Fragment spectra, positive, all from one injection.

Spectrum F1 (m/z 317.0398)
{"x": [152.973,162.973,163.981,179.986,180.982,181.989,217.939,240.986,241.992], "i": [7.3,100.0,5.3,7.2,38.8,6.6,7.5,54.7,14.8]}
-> Likely inorganic or metal-containing ion. (p = 0.80). RT 0.8 min.

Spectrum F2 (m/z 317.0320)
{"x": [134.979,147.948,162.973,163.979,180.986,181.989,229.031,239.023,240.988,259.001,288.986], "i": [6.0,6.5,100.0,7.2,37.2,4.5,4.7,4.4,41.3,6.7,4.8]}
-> Likely inorganic or metal-containing ion. (p = 0.80). RT 0.9 min.

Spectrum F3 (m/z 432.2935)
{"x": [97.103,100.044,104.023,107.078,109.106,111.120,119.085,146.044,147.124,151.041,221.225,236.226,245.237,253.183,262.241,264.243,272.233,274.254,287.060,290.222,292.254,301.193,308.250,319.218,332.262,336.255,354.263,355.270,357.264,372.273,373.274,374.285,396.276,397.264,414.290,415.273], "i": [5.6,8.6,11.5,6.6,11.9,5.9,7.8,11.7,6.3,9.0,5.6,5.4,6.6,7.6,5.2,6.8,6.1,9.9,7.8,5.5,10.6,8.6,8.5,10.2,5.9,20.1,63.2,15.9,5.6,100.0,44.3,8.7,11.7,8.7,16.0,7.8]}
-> Neutral losses: C2H4O2 to 372.273. Ion formula probably C22H42NO7+. (p = 0.57). RT 3.3 min.

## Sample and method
Study organism: Fungi
MS platform: maXis
Study design: A collection of fungal isolates from varied environments profiled by LC-MS on a maXis instrument for the GNPS platform.
Method: maXis
Dataset: Fungi Collection
Keywords: Fungi
